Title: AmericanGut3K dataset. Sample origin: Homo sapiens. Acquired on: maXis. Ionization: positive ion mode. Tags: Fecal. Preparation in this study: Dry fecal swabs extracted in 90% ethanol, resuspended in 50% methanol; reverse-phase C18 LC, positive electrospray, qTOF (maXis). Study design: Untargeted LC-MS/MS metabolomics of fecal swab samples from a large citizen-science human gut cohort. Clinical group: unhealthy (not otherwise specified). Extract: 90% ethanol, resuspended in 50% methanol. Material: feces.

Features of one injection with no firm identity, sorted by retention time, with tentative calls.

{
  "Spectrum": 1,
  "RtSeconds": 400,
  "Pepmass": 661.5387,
  "peaks": [[321.2393,100,"C18H34NaO3+"],[322.2432,19],[363.2863,16,"C21H40NaO3+"],[121.1027,6],[89.0595,6],[525.3384,5],[364.2899,4],[285.2544,4],[465.3248,4],[133.0865,4],[543.3284,4],[523.3751,4],[605.3665,4],[87.0446,3],[345.2685,3],[405.3035,3],[659.4228,3]]
}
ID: Ion formula probably C39H74NaO6+.

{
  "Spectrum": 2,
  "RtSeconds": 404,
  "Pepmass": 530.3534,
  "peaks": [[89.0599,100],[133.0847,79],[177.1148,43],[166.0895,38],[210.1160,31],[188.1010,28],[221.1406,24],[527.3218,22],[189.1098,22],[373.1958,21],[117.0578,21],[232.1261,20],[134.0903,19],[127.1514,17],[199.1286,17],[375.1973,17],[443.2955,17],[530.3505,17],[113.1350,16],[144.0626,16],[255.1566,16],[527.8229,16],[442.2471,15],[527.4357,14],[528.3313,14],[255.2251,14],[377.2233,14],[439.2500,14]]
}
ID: Ion formula probably C24H52NO11+. The call may need more than this one scan.

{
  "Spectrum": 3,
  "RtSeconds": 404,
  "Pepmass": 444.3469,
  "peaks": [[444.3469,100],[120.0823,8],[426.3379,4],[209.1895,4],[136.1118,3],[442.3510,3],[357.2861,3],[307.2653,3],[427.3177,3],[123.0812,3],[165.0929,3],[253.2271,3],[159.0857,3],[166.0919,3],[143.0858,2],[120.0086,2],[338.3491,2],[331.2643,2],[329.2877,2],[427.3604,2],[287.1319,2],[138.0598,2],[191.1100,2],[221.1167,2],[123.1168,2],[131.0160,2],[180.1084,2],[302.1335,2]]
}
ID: Ion formula probably C28H46NO3+.

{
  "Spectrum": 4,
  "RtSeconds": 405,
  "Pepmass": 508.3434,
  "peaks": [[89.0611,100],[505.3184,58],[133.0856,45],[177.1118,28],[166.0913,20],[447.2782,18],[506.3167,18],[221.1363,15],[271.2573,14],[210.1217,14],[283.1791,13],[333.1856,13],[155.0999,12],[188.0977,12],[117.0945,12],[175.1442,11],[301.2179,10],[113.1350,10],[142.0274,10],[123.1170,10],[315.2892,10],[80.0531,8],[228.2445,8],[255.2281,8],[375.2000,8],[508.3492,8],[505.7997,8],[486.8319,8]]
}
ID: Small ions: 133.0856 C6H13O3+, 123.1170 C9H15+.

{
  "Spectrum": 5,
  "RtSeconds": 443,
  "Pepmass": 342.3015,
  "peaks": [[76.0397,100,"C2H6NO2+"],[267.2667,27],[342.3003,18,"precursor"],[109.1011,12,"C8H13+"],[95.0854,12,"C7H11+"],[97.1012,9,"C7H13+"],[83.0860,9,"C6H11+"],[81.0704,7,"C6H9+"],[99.1162,7,"C7H15+"],[137.1296,7],[125.1303,6],[268.2769,6],[77.0409,5],[85.1005,4,"C6H13+"],[123.1230,4],[121.1012,4],[151.1473,4],[324.2976,3]]
}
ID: [M+H]+ of C20H39NO3; probably N-octadecanoyl-glycine, CCCCCCCCCCCCCCCCCC(=O)NCC(=O)O or a near isomer. Likely class: Carboxylic acids and derivatives.
Chance of each structure for C20H39NO3 [M+H]+: 84% N-octadecanoyl-glycine, CCCCCCCCCCCCCCCCCC(=O)NCC(=O)O; 16% none of these

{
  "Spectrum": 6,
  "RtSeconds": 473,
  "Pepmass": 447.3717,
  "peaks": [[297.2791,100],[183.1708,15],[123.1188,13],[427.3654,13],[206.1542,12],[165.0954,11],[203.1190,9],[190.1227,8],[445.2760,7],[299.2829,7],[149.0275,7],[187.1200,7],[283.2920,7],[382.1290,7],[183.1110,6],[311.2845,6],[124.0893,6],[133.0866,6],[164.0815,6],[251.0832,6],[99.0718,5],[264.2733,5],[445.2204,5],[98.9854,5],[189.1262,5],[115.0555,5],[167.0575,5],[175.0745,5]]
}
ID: Precursor loses HF to 427.3654. Small ions: 164.0815 C8H10N3O+, 133.0866 C6H13O3+.

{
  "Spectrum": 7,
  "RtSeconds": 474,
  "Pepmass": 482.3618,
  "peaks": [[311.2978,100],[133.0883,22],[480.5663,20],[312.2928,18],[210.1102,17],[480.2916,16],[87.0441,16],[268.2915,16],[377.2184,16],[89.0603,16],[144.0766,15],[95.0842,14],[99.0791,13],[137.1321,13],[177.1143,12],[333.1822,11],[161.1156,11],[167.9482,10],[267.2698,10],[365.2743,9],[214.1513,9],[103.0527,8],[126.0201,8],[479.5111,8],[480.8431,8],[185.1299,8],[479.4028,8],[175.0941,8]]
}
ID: Small ions: 144.0766 C5H10N3O2+, 137.1321 C10H17+, 89.0603 C4H9O2+, 87.0441 C4H7O2+.

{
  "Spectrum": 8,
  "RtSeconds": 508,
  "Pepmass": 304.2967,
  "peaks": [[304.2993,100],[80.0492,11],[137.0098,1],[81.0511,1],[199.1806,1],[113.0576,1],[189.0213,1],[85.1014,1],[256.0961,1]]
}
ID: Small ions: 85.1014 C6H13+, 80.0492 C5H6N+.

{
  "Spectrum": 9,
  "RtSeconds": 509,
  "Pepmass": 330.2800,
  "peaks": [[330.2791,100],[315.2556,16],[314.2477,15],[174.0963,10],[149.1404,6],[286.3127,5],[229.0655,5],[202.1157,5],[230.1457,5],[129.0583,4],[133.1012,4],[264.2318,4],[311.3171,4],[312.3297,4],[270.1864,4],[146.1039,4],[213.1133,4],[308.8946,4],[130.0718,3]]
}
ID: Small ions: 133.1012 C10H13+.

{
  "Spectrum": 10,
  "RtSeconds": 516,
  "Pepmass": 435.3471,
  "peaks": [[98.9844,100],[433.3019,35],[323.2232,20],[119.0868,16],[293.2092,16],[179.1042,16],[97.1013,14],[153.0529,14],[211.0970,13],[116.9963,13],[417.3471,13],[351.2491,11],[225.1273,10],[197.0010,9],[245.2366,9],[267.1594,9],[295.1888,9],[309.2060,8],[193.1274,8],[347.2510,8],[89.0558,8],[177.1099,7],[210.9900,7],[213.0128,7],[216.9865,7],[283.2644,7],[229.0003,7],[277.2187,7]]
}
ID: Small ions: 97.1013 C7H13+.

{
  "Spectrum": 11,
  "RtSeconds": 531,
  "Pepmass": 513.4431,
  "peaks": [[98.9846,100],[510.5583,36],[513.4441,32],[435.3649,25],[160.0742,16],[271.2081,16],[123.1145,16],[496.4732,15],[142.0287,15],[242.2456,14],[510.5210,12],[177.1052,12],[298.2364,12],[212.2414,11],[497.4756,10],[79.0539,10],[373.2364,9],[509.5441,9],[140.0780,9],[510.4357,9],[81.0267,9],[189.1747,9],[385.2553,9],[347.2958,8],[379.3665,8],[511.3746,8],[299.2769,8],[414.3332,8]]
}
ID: Composition C33H57N2O2+; not identified further. This scan alone may not settle the call. Some main peaks are unassigned, so the spectrum may be mixed.

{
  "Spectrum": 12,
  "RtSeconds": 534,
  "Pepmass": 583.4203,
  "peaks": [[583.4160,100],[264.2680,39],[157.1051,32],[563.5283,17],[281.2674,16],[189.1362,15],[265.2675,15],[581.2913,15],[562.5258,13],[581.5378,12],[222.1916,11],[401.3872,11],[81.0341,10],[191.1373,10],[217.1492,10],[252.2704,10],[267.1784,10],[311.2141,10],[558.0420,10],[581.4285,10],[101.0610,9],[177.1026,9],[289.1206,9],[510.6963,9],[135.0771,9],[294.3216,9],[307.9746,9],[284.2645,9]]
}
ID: Small ions: 81.0341 C5H5O+.

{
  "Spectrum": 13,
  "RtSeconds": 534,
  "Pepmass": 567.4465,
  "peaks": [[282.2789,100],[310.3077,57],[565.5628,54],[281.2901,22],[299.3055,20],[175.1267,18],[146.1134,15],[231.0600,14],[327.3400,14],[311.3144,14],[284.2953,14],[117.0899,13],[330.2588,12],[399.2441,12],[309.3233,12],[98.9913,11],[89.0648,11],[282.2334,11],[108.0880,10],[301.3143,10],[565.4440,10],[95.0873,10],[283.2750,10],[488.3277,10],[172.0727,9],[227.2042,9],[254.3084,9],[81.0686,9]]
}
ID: No annotation.

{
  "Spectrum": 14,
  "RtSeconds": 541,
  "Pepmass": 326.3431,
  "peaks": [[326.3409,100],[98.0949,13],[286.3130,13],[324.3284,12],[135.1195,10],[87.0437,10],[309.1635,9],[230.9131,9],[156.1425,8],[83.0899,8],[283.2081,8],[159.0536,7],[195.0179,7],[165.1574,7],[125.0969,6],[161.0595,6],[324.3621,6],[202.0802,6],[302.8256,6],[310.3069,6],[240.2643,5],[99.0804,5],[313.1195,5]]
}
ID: Ion formula probably C21H44NO+. This scan alone may not settle the call.

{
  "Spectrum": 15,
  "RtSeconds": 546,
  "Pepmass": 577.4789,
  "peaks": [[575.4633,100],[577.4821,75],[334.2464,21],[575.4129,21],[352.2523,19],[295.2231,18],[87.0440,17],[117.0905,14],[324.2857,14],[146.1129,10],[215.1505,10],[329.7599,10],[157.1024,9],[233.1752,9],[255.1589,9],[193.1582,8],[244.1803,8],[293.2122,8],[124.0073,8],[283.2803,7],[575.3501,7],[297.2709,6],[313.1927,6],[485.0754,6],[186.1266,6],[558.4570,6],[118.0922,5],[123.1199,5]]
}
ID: Small ions: 87.0440 C4H7O2+. Formula candidates: C31H65N2O7+ (score 0.16, explains 47%).

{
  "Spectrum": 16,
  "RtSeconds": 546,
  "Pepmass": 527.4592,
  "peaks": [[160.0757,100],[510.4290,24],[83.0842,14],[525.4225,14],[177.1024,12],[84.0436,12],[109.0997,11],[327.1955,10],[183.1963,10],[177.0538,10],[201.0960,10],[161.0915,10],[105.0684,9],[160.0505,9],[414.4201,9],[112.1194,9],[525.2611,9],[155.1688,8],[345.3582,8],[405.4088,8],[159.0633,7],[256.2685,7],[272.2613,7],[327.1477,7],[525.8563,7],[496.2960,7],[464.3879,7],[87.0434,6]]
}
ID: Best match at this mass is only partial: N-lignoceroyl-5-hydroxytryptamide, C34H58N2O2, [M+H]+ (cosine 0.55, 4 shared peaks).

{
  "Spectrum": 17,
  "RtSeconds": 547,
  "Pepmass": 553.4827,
  "peaks": [[271.2271,100,"C16H31O3+"],[283.2641,61,"C18H35O2+"],[255.2300,40],[299.2606,26],[284.2647,24],[247.2426,21,"C18H31+"],[265.2523,18,"C18H33O+"],[282.2978,16],[237.2153,13],[519.4732,11],[279.2295,11],[551.6411,11],[272.2284,10],[550.6058,10],[191.1786,10],[551.4352,10],[551.5226,10],[163.1431,9],[256.2410,9],[295.2799,9],[271.1910,9,"C15H27O4+"],[235.2086,9],[95.0852,8,"C7H11+"],[280.2356,8],[87.0429,8],[121.1017,8,"C9H13+"],[143.1083,8],[300.7321,7]]
}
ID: Ion C34H65O5+, likely [M+H]+ of C34H64O5; structure open. Likely class: Glycerolipids.

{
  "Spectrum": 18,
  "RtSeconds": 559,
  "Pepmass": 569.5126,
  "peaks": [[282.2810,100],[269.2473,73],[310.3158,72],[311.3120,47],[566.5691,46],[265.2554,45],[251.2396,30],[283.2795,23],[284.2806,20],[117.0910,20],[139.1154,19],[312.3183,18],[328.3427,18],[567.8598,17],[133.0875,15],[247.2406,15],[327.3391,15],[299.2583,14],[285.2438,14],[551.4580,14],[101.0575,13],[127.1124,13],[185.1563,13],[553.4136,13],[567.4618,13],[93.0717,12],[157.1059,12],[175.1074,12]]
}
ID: Ion formula probably C35H69O5+. This scan alone may not settle the call. Some main peaks are unassigned, so the spectrum may be mixed.

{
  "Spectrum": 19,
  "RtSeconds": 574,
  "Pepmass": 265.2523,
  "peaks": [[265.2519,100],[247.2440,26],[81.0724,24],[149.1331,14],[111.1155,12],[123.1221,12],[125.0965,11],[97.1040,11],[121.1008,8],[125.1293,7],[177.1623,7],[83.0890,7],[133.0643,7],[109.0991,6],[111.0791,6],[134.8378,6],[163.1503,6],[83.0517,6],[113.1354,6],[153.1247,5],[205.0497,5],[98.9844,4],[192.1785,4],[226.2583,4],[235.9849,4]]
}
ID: Composition C18H33O+; not identified further. May be an in-source fragment.
